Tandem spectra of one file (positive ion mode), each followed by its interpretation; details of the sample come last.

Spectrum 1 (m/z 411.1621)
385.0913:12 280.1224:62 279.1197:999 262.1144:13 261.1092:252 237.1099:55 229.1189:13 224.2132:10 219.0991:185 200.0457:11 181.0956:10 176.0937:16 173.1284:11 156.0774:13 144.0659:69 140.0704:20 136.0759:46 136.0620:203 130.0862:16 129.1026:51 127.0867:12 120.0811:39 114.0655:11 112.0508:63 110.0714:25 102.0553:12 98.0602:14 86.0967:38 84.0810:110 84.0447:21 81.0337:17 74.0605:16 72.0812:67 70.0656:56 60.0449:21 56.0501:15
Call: Tentative formulas, best first: C16H23N6O7+ (score 0.43, explains 96%). Precursor loses C5H8O4 to 279.1197. Small ions: 144.0659 C6H10NO3+, 136.0620 C5H6N5+, 129.1026 C6H13N2O+, 112.0508 C4H6N3O+, 84.0810 C5H10N+, 72.0812 C4H10N+, 70.0656 C4H8N+. Eluted at 35 s.

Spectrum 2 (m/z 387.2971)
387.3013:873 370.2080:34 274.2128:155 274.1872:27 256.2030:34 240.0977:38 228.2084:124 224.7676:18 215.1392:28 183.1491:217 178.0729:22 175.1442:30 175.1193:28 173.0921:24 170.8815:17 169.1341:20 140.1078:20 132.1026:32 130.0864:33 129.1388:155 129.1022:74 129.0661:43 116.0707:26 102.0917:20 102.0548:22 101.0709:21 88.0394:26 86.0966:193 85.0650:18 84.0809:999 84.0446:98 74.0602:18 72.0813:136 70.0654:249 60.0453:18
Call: Tentative formulas, best first: C19H39N4O4+ (score 0.19, explains 91%). Small ions: 129.1388 C7H17N2+, 129.1022 C6H13N2O+, 86.0966 C5H12N+, 84.0809 C5H10N+, 84.0446 C4H6NO+, 72.0813 C4H10N+, 70.0654 C4H8N+. Eluted at 42 s.

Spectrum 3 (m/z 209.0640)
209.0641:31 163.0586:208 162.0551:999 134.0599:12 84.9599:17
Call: Ion C10H10NO4+, likely [M+H]+ of C10H9NO4; structure open. The selected precursor is its M+1 isotope peak. Estimated probability 0.85. Eluted at 93 s.

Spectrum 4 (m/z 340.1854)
340.1841:999[precursor] 291.7021:78 227.1008:428[C8H16N2NaO4+] 182.0810:86[C9H12NO3+] 180.0767:138[C8H10N3O2+] 136.0762:114[C8H10NO+] 130.0868:90[C6H12NO2+] 129.1026:329[C6H13N2O+] 128.0328:74[C3H7NNaO3+] 120.0809:379[C8H10N+] 116.0706:74[C5H10NO2+] 110.0719:227[C5H8N3+] 86.0968:560[C5H12N+] 84.0809:457[C5H10N+] 84.0448:145[C4H6NO+] 83.1170:67 74.0604:75[C3H8NO+] 73.0846:56 72.0812:380[C4H10N+] 70.0655:442[C4H8N+] 56.0500:87[C3H6N+]
Call: Best ion formula, uncertain: C14H27N3NaO5+. This ion alone may not settle the call. Estimated probability 0.54. Eluted at 123 s.

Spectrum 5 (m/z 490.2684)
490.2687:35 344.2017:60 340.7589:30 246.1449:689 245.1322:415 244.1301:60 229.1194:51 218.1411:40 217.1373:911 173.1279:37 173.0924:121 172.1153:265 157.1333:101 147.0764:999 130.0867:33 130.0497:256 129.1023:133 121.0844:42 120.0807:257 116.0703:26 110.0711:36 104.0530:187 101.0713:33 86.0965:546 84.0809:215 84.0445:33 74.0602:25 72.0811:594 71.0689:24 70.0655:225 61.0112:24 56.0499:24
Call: Small ions: 173.0924 C7H13N2O3+, 147.0764 C5H11N2O3+, 130.0497 C5H8NO3+, 129.1023 C6H13N2O+, 120.0807 C8H10N+, 86.0965 C5H12N+, 84.0809 C5H10N+, 72.0811 C4H10N+, 70.0655 C4H8N+. Eluted at 130 s.

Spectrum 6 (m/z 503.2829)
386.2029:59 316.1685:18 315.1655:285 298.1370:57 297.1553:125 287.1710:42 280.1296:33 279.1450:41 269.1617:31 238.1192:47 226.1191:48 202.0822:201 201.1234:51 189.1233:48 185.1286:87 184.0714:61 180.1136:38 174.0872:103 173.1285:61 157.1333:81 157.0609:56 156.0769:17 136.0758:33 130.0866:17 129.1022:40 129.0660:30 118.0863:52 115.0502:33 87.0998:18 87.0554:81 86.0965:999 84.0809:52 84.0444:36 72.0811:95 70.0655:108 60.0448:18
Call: Small ions: 174.0872 C6H12N3O3+, 173.1285 C8H17N2O2+, 157.0609 C6H9N2O3+, 118.0863 C5H12NO2+, 87.0554 C3H7N2O+, 86.0965 C5H12N+, 84.0809 C5H10N+, 72.0811 C4H10N+, 70.0655 C4H8N+. Eluted at 145 s.

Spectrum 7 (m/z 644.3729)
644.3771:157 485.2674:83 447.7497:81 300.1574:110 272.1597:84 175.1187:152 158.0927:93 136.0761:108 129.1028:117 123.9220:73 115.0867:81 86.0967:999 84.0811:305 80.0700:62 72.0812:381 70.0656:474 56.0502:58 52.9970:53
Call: Small ions: 158.0927 C6H12N3O2+, 136.0761 C8H10NO+, 129.1028 C6H13N2O+, 115.0867 C5H11N2O+, 86.0967 C5H12N+, 84.0811 C5H10N+, 72.0812 C4H10N+, 70.0656 C4H8N+, 56.0502 C3H6N+. Eluted at 148 s.

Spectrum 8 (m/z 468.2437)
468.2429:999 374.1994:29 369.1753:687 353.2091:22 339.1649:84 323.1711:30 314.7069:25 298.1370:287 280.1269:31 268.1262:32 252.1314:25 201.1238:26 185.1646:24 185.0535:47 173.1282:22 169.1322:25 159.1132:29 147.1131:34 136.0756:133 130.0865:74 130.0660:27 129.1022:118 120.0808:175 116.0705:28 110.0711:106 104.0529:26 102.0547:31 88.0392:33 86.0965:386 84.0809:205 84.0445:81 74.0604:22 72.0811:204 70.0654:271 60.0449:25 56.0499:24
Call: Small ions: 136.0756 C8H10NO+, 130.0865 C6H12NO2+, 129.1022 C6H13N2O+, 120.0808 C8H10N+, 110.0711 C5H8N3+, 86.0965 C5H12N+, 84.0809 C5H10N+, 84.0445 C4H6NO+, 72.0811 C4H10N+, 70.0654 C4H8N+. Eluted at 152 s.

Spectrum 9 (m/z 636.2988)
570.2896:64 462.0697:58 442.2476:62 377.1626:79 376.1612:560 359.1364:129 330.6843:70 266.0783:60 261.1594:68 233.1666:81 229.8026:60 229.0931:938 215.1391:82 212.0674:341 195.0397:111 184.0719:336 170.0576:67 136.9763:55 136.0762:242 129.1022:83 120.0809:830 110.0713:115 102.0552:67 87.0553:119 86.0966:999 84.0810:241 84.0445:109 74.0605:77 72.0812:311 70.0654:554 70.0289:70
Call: Small ions: 136.0762 C8H10NO+, 129.1022 C6H13N2O+, 120.0809 C8H10N+, 110.0713 C5H8N3+, 102.0552 C4H8NO2+, 87.0553 C3H7N2O+, 86.0966 C5H12N+, 84.0810 C5H10N+, 84.0445 C4H6NO+, 74.0605 C3H8NO+, 72.0812 C4H10N+, 70.0654 C4H8N+, 70.0289 C3H4NO+. Eluted at 167 s.

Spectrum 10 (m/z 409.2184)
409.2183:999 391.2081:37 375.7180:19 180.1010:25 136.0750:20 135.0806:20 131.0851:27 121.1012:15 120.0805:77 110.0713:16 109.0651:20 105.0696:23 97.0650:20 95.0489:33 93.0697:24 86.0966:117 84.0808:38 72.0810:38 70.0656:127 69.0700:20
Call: Tentative formulas, best first: C18H29N6O5+ (score 0.09, explains 96%). Precursor loses H2O to 391.2081. Small ions: 135.0806 C9H11O+, 131.0851 C10H11+, 121.1012 C9H13+, 120.0805 C8H10N+, 110.0713 C5H8N3+, 109.0651 C7H9O+, 105.0696 C8H9+, 97.0650 C6H9O+, 93.0697 C7H9+, 86.0966 C5H12N+, 84.0808 C5H10N+, 72.0810 C4H10N+, 70.0656 C4H8N+, 69.0700 C5H9+. Eluted at 204 s.

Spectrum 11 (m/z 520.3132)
279.1715:52[C15H23N2O3+] 219.1132:53[C12H15N2O2+] 180.1021:87[C10H14NO2+] 131.0853:51[C10H11+] 130.0869:37 129.1033:45 126.0216:40 120.0807:601[C8H10N+] 114.9123:43 114.0661:53[C4H8N3O+] 110.0709:101[C5H8N3+] 95.0494:50[C6H7O+] 86.0965:999[C5H12N+] 84.0810:226[C5H10N+] 84.0446:58[C4H6NO+] 83.0605:40 72.0811:100[C4H10N+] 70.0653:161[C4H8N+] 53.9997:36
Call: Best ion formula, uncertain: C26H42N5O6+. Estimated probability 0.70. Eluted at 211 s.

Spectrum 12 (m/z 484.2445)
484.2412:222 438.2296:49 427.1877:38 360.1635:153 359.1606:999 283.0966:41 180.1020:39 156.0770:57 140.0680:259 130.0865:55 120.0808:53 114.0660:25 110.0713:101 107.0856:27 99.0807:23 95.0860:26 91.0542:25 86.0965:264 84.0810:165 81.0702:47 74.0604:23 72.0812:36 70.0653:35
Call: Small ions: 156.0770 C6H10N3O2+, 130.0865 C6H12NO2+, 120.0808 C8H10N+, 110.0713 C5H8N3+, 86.0965 C5H12N+, 84.0810 C5H10N+. Eluted at 223 s.

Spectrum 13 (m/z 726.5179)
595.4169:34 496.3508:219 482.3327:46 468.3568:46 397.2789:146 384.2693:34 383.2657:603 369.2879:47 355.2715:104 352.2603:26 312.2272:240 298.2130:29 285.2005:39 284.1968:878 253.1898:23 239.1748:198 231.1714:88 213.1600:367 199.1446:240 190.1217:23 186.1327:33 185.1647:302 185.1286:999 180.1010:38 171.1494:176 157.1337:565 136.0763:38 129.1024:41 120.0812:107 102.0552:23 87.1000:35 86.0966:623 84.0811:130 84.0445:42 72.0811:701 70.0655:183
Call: Small ions: 171.1494 C9H19N2O+, 157.1337 C8H17N2O+, 120.0812 C8H10N+, 86.0966 C5H12N+, 84.0811 C5H10N+, 72.0811 C4H10N+, 70.0655 C4H8N+. Eluted at 243 s.

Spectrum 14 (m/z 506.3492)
453.3016:22 374.2764:58 373.2742:431[C24H37O3+] 356.2675:171 355.2638:999[C24H35O2+] 337.2521:65 319.2422:34 261.1845:23 245.1548:23 241.1954:37 227.1800:23 213.1642:104[C16H21+] 199.1480:54[C15H19+] 191.1439:22 187.1483:37 185.1329:20 175.1487:85[C13H19+] 173.1325:86[C13H17+] 161.1326:59[C12H17+] 159.1170:109[C12H15+] 157.1022:41[C12H13+] 149.1329:46[C11H17+] 147.1169:91[C11H15+] 145.1013:99[C11H13+] 135.1171:22 133.1012:54[C10H13+] 132.0767:22 131.0857:38 121.1014:49[C9H13+] 119.0855:70[C9H11+] 109.1016:44[C8H13+] 107.0858:63[C8H11+] 105.0699:71[C8H9+] 95.0856:68[C7H11+] 93.0702:35 81.0702:54[C6H9+]
Call: Ion C29H48NO6+, likely [M+NH4]+ of C29H44O6; structure open. Estimated probability 0.86. Eluted at 256 s.

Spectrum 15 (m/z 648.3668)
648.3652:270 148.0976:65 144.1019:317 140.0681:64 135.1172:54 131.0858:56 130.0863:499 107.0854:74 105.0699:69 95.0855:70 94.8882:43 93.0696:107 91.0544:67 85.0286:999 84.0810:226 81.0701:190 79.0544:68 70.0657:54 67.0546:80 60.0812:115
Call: Tentative formulas, best first: C42H50NO5+ (score 0.10, explains 93%). Small ions: 148.0976 C6H14NO3+, 144.1019 C7H14NO2+, 135.1172 C10H15+, 131.0858 C10H11+, 130.0863 C6H12NO2+, 107.0854 C8H11+, 105.0699 C8H9+, 95.0855 C7H11+, 93.0696 C7H9+, 91.0544 C7H7+, 85.0286 C4H5O2+, 84.0810 C5H10N+, 81.0701 C6H9+, 79.0544 C6H7+, 70.0657 C4H8N+, 67.0546 C5H7+, 60.0812 C3H10N+. Eluted at 296 s.

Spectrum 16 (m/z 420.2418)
402.2311:285[C20H36NO5S+] 384.2199:337[C20H34NO4S+] 377.1689:37 357.2427:45 356.2253:41[C19H34NO3S+] 339.2332:140 320.2582:42[C20H34NO2+] 277.2157:356[C18H29O2+] 276.2309:34 259.2058:114[C18H27O+] 161.1324:37 159.1171:41[C12H15+] 149.1328:52[C11H17+] 147.1167:51[C11H15+] 147.0652:35 145.1016:49[C11H13+] 135.1168:262[C10H15+] 133.1014:58[C10H13+] 126.0220:999[C2H8NO3S+] 121.1012:313[C9H13+] 121.0650:133[C8H9O+] 119.0857:57[C9H11+] 117.0702:33 109.1016:33 108.0112:45[C2H6NO2S+] 107.0858:123[C8H11+] 106.0734:172 105.0699:508[C8H9+] 95.0855:194[C7H11+] 93.0698:197[C7H9+] 91.0542:45[C7H7+] 83.0857:44[C6H11+] 81.0700:202[C6H9+] 79.0547:96[C6H7+] 69.0704:91[C5H9+] 67.0547:141[C5H7+]
Call: Ion C20H38NO6S+, likely [M+H]+ of C20H37NO6S; structure open. Estimated probability 0.82. Eluted at 300 s.
